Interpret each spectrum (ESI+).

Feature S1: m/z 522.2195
peaks = [(85.0290,20,"C4H5O2+"),(89.0604,3),(97.0288,6,"C5H5O2+"),(109.0285,3),(112.0613,2),(121.0651,10,"C8H9O+"),(127.0392,9,"C6H7O3+"),(135.0813,3),(140.0459,4),(145.0496,9,"C6H9O4+"),(149.0598,14,"C9H9O2+"),(151.0392,6,"C8H7O3+"),(153.0550,8,"C8H9O3+"),(163.0754,3),(172.9554,3),(181.0858,100,"C10H13O3+"),(187.1366,2),(205.9217,3),(432.1918,4),(482.1048,3)]
Result: [M+NH4]+ of C22H32O13; a weak lead is C=CCc1cc(OC)c(OC2OC(CO)C(O)C(O)C2O)c(OC2OC(CO)C(O)C(O)C2O)c1 or something close to it. Class: Organooxygen compounds. Estimated probability 0.51. Elutes at 3.2 min.

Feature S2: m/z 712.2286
peaks = [(81.0341,14,"C5H5O+"),(85.0289,81,"C4H5O2+"),(87.0082,23,"C3H3O3+"),(91.0549,6,"C7H7+"),(97.0288,48,"C5H5O2+"),(99.0445,11,"C5H7O2+"),(105.0186,75,"C3H5O4+"),(109.0287,50,"C6H5O2+"),(127.0390,100,"C6H7O3+"),(129.0186,3),(141.0185,10,"C6H5O4+"),(145.0495,35,"C6H9O4+"),(147.0288,7,"C5H7O5+"),(159.0287,29,"C6H7O5+"),(163.0748,13,"C10H11O2+"),(213.0399,12,"C9H9O6+"),(231.0496,48,"C9H11O7+"),(249.0604,7,"C9H13O8+"),(424.3457,3)]
Result: Likely formula C28H38O20 ([M+NH4]+, ion C28H42NO20+). Estimated probability 0.88. Elutes at 3.1 min.

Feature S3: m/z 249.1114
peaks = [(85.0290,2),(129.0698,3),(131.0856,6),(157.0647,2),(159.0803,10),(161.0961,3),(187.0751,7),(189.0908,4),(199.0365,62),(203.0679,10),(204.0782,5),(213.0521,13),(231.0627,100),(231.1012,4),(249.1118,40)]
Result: Composition C14H17O4+; not identified further. A better scan would help confirm this. Much of the strong signal is not assigned to this ion. Elutes at 3.2 min.

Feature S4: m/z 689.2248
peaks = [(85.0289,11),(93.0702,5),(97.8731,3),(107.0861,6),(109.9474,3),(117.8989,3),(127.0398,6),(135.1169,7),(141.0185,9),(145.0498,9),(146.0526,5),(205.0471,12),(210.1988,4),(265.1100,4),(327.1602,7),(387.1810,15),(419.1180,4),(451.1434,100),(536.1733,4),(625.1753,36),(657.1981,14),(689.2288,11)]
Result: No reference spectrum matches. No formula scored well. By mass alone: 145.0498 C6H9O4+, 141.0185 C6H5O4+, 135.1169 C10H15+, 107.0861 C8H11+, 93.0702 C7H9+, 85.0289 C4H5O2+. Elutes at 3.2 min.

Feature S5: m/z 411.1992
peaks = [(85.0289,1,"C4H5O2+"),(119.0858,1,"C9H11+"),(135.0805,1,"C9H11O+"),(147.0803,1,"C10H11O+"),(157.1013,1,"C12H13+"),(159.1168,1,"C12H15+"),(161.0960,2,"C11H13O+"),(161.1320,1,"C12H17+"),(171.1170,1,"C13H15+"),(173.0960,1,"C12H13O+"),(173.1327,1,"C13H17+"),(174.1037,2,"C12H14O+•"),(175.1111,1,"C12H15O+"),(177.1271,1,"C12H17O+"),(185.1322,1,"C14H17+"),(187.1119,1,"C13H15O+"),(189.1273,12,"C13H17O+"),(198.1039,1),(199.0359,1),(201.1276,2,"C14H17O+"),(203.0524,1,"C6H12NaO6+"),(203.1429,1,"C14H19O+"),(213.1275,2,"C15H17O+"),(217.0476,1),(219.1379,1,"C14H19O2+"),(231.0630,2),(231.1378,2),(249.0730,5,"C11H14NaO5+"),(249.1478,5),(411.1986,100,"C19H32NaO8+ precursor")]
Result: Likely formula C19H32O8 ([M+Na]+, ion C19H32NaO8+). This ion alone may not settle the call. Estimated probability 0.85. Elutes at 3.2 min.

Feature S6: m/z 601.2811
peaks = [(159.0806,6,"C11H11O+"),(160.0840,3),(187.0755,6,"C12H11O2+"),(188.0788,4),(189.0907,3),(219.1008,2),(232.1052,3),(249.1120,100,"C14H17O4+"),(250.1154,92),(421.2187,6),(423.2350,19,"C21H36NaO7+"),(601.2829,44,"C27H46NaO13+ precursor")]
Result: Best ion formula, uncertain: C27H46NaO13+. Estimated probability 0.66. Elutes at 3.2 min.

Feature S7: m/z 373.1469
peaks = [(79.0548,10,"C6H7+"),(81.0704,7,"C6H9+"),(85.0291,4,"C4H5O2+"),(95.0495,4,"C6H7O+"),(95.0857,4),(97.0288,4),(99.0807,12,"C6H11O+"),(105.0703,58,"C8H9+"),(107.0494,13,"C7H7O+"),(109.1016,5,"C8H13+"),(125.0599,28,"C7H9O2+"),(133.0647,23,"C9H9O+"),(137.0960,5,"C9H13O+"),(149.0595,5,"C9H9O2+"),(151.0754,11,"C9H11O2+"),(155.1071,5,"C9H15O2+"),(165.0911,69,"C10H13O2+"),(177.0545,10,"C10H9O3+"),(179.0705,4),(181.0501,3),(191.0693,5),(193.0860,27,"C11H13O3+"),(193.1588,8,"C13H21O+"),(211.0965,100,"C11H15O4+"),(211.1694,13,"C13H23O2+"),(213.8366,4),(227.0165,6),(301.1258,11)]
Result: Likely formula C17H24O9 ([M+H]+, ion C17H25O9+). Estimated probability 0.73. Elutes at 3.2 min.

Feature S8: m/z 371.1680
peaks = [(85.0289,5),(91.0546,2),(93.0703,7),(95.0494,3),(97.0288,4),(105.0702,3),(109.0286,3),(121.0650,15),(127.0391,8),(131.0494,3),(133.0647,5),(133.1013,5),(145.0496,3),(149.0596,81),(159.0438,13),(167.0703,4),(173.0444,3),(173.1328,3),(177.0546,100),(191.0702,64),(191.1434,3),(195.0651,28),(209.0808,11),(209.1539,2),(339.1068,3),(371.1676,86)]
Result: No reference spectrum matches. No formula scored well. By mass alone: 127.0391 C6H7O3+, 121.0650 C8H9O+, 93.0703 C7H9+, 85.0289 C4H5O2+. Elutes at 3.2 min.

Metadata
Organism: Stachytarpheta cayennensis
MS platform: Q Exactive
Preparation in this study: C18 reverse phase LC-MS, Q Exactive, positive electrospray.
Sample metadata: latitude and longitude as deposited: 21.63 N, 158.05 W; material: plant; extract: methanol-water (4:1); method: C18 reverse phase, positive mode, Q Exactive
Dataset: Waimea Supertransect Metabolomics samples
